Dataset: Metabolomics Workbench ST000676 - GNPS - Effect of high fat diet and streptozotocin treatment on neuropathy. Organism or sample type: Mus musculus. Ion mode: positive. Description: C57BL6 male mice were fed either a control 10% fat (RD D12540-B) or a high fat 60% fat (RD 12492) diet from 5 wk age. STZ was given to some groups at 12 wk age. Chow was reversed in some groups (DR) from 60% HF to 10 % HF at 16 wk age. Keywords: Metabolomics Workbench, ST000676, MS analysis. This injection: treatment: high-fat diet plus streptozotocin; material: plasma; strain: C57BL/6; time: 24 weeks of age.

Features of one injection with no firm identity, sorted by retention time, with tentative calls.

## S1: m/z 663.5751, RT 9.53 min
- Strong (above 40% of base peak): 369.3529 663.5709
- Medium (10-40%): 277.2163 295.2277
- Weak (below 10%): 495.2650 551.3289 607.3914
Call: C45H75O3+; most likely C45H74O3 as [M+H]+. No structure assigned. Likely class: Steroids and steroid derivatives. (p = 0.99).
Peaks: 663.5709 = C45H75O3+ (precursor) | 369.3529 = C27H45+ | 295.2277 = C18H31O3+ | 277.2163 = C18H29O2+
Chance of each structure for C45H74O3 [M+H]+: CCCCCc1oc(CCCCCCC(=O)OC2CCC3(C)C(=CCC4C3CCC3(C)C(C(C)CCCC(C)C)CCC43)C2)c(C)c1C 14% | something else 86%

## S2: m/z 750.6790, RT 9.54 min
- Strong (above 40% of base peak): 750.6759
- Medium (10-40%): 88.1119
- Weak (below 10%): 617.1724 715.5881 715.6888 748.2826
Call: Low-mass fragments fit 88.1119 C5H14N+. Candidate ion formulas, none certain: C50H88NO3+ 0.32. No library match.

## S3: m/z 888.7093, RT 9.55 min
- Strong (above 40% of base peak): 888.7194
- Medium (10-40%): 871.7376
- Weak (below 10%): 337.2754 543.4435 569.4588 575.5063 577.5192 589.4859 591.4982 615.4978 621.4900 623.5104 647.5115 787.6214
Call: The ion is C57H94NO6+. Likely class: Glycerolipids. (p = 0.98).
Peaks: 787.6214 = C52H83O5+ | 621.4900 = C41H65O4+ | 615.4978 = C39H67O5+ | 591.4982 = C37H67O5+ | 577.5192 = C37H69O4+ | 337.2754 = C21H37O3+

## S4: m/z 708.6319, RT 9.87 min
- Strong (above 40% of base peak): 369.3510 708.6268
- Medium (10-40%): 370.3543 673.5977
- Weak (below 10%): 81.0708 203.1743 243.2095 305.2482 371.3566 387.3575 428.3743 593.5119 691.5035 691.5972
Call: C47H82NO3+; most likely C47H78O3 as [M+NH4]+. No structure assigned. Likely class: Steroids and steroid derivatives. (p = 0.72).
Peaks: 708.6268 = C47H82NO3+ (precursor) | 691.5972 = C47H79O3+ loss of NH3 | 369.3510 = C27H45+ | 243.2095 = C18H27+
Chance of each structure for C47H78O3 [M+NH4]+: CCCCCC=CCC=CCC=CCC=CCCCC(=O)OC1CC(O)CC2CCC3C4CCC(C(C)CCCC(C)C)C4(C)CCC3C21C 11% | something else 89%

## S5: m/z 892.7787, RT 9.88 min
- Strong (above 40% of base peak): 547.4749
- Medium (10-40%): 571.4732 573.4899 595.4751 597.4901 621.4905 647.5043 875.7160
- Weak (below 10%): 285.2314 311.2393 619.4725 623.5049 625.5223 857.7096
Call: Ion formula probably C58H102NO5+. (p = 0.56).
Peaks: 625.5223 = C41H69O4+ | 623.5049 = C41H67O4+ | 621.4905 = C41H65O4+ | 597.4901 = C39H65O4+ | 595.4751 = C39H63O4+ | 573.4899 = C37H65O4+ | 571.4732 = C37H63O4+ | 311.2393 = C22H31O+

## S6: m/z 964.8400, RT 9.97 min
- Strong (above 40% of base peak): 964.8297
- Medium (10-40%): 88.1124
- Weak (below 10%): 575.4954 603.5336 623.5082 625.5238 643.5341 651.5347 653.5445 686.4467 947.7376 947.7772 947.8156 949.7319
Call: Ion formula probably C62H110NO6+. (p = 0.80).
Peaks: 964.8297 = C62H110NO6+ (precursor) | 651.5347 = C43H71O4+ | 643.5341 = C41H71O5+ | 625.5238 = C41H69O4+ | 623.5082 = C41H67O4+ | 603.5336 = C39H71O4+

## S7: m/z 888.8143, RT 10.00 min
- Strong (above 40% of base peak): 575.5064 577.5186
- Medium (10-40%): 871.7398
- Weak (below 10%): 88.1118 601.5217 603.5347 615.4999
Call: C56H106NO6+; most likely C56H102O6 as [M+NH4]+. No structure assigned. (p = 0.89).
Peaks: 601.5217 = C39H69O4+ | 577.5186 = C37H69O4+ | 575.5064 = C37H67O4+

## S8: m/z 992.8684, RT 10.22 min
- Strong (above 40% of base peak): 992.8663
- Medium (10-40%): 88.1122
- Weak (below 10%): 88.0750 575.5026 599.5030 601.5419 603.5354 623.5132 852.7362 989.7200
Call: Ion formula probably C64H114NO6+. A better scan would help confirm this. (p = 0.70).
Peaks: 992.8663 = C64H114NO6+ (precursor) | 603.5354 = C39H71O4+ | 575.5026 = C37H67O4+

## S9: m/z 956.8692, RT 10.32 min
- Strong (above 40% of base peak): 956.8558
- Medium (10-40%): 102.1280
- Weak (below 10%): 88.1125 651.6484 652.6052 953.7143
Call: Ion formula probably C61H114NO6+. (p = 0.88).
Peaks: 956.8558 = C61H114NO6+ (precursor) | 652.6052 = C44H78NO2+ | 651.6484 = C46H83O+

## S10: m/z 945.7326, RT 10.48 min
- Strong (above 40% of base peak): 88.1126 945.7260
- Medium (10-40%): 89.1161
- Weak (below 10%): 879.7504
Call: Ion formula probably C59H102KO6+. This ion alone may not settle the call.

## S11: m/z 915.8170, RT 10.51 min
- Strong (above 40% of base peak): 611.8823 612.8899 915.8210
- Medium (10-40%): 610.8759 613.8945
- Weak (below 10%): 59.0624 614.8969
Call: Ion formula probably C57H107N2O6+. This ion alone may not settle the call. Much of the strong signal is not assigned to this ion.

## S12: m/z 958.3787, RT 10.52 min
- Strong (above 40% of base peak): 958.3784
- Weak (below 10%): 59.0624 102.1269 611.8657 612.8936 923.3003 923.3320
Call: Precursor loses H2O + NH3 to 923.3320. Low-mass fragments fit 102.1269 C6H16N+. No confident formula. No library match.

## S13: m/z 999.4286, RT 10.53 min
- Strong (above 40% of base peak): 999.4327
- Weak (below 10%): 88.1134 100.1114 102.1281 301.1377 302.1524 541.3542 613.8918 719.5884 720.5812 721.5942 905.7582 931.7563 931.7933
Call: Low-mass fragments fit 102.1281 C6H16N+, 100.1114 C6H14N+. No confident formula. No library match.

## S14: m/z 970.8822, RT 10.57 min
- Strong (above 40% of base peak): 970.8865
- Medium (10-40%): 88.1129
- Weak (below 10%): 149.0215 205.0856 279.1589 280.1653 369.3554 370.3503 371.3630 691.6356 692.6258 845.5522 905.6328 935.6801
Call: Ion formula probably C62H116NO6+. (p = 0.56).
Peaks: 970.8865 = C62H116NO6+ (precursor) | 279.1589 = C16H23O4+ | 205.0856 = C12H13O3+

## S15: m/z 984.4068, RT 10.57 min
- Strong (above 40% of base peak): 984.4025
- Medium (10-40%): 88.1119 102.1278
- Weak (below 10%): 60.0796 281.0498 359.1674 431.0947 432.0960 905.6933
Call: Low-mass fragments fit 102.1278 C6H16N+, 88.1119 C5H14N+, 60.0796 C3H10N+. No confident formula. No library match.

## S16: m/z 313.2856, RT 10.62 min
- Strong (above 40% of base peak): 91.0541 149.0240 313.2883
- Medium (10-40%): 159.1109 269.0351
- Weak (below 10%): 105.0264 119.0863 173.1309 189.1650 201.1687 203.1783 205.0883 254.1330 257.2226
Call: Low-mass fragments fit 91.0541 C7H7+. No confident formula. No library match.

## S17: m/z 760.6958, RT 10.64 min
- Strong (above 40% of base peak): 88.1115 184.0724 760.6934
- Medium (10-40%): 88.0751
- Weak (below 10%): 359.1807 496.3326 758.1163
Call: Low-mass fragments fit 88.1115 C5H14N+, 88.0751 C4H10NO+. No confident formula. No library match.

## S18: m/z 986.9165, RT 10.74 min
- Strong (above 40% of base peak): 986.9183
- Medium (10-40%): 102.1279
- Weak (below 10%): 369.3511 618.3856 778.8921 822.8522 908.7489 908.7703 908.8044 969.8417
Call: Ion formula probably C63H120NO6+. (p = 0.72).
Peaks: 986.9183 = C63H120NO6+ (precursor) | 369.3511 = C27H45+

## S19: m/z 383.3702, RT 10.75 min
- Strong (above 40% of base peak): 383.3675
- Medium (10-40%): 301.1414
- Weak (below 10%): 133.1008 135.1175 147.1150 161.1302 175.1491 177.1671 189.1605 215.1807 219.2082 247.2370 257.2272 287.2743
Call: Low-mass fragments fit 135.1175 C10H15+, 133.1008 C10H13+. No confident formula. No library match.

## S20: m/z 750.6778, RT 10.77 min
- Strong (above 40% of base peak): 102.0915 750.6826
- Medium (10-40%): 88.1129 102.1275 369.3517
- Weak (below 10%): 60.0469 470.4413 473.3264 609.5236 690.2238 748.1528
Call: Candidate ion formulas, none certain: C50H88NO3+ 0.70. If C50H88NO3+: fragments: 609.5236 C41H69O3+, 369.3517 C27H45+. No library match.

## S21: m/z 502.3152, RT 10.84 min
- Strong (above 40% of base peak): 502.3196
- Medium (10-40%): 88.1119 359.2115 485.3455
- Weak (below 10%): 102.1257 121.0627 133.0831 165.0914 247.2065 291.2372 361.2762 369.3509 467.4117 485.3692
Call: Ion formula probably C29H44NO6+. The call may need more than this one scan.

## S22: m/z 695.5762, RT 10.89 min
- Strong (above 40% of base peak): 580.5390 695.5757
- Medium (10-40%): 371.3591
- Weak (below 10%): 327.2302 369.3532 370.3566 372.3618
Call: Ion formula probably C47H76NaO2+.

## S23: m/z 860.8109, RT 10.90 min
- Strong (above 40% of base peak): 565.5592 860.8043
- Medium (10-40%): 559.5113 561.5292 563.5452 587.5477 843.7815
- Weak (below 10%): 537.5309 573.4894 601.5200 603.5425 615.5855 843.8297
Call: Ion formula probably C55H106NO5+. A better scan would help confirm this. (p = 0.79).
Peaks: 860.8043 = C55H106NO5+ (precursor) | 843.7815 = C55H103O5+ loss of NH3 | 565.5592 = C37H73O3+ | 559.5113 = C37H67O3+

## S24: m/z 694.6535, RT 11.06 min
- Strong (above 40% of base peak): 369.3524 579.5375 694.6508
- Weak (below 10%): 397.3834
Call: Ion formula probably C47H84NO2+. Likely class: Steroids and steroid derivatives. (p = 0.78).
Peaks: 694.6508 = C47H84NO2+ (precursor) | 397.3834 = C29H49+ | 369.3524 = C27H45+

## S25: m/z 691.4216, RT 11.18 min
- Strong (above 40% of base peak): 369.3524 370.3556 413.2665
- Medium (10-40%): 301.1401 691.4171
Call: Ion formula probably C40H60NaO8+. (p = 0.68).
Peaks: 691.4171 = C40H60NaO8+ (precursor) | 369.3524 = C27H45+ | 301.1401 = C16H22NaO4+

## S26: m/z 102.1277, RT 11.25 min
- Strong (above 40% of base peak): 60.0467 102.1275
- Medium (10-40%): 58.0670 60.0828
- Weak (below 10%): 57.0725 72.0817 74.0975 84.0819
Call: C6H16N+; most likely C6H15N as [M+H]+. No structure assigned. Much of the strong signal is not assigned to this ion.

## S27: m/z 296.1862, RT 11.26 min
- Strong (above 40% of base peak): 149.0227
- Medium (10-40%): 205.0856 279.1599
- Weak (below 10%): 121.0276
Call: [M+NH4]+ of C16H22O4; probably Dibutyl phthalate, CCCCOC(=O)c1ccccc1C(=O)OCCCC or a near isomer. Likely class: Benzene and substituted derivatives. (p = 0.90).
Peaks: 279.1599 = C16H23O4+ loss of NH3 | 149.0227 = C8H5O3+
Chance of each structure for C16H22O4 [M+NH4]+: Dibutyl phthalate, CCCCOC(=O)c1ccccc1C(=O)OCCCC 45% | Diisobutyl phthalate, CC(C)COC(=O)c1ccccc1C(=O)OCC(C)C 3% | something else 52%

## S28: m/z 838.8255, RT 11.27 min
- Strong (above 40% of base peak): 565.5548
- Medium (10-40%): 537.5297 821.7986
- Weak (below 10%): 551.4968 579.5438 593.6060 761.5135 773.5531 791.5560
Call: Ion formula probably C53H108NO5+.
Peaks: 821.7986 = C53H105O5+ loss of NH3 | 565.5548 = C37H73O3+

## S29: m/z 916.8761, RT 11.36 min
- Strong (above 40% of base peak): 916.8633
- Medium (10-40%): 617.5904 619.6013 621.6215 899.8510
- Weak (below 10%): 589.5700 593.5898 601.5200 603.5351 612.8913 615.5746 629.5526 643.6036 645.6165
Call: Ion formula probably C59H114NO5+.
Peaks: 916.8633 = C59H114NO5+ (precursor) | 643.6036 = C43H79O3+ | 621.6215 = C41H81O3+ | 619.6013 = C41H79O3+ | 617.5904 = C41H77O3+ | 615.5746 = C41H75O3+ | 603.5351 = C39H71O4+ | 593.5898 = C39H77O3+
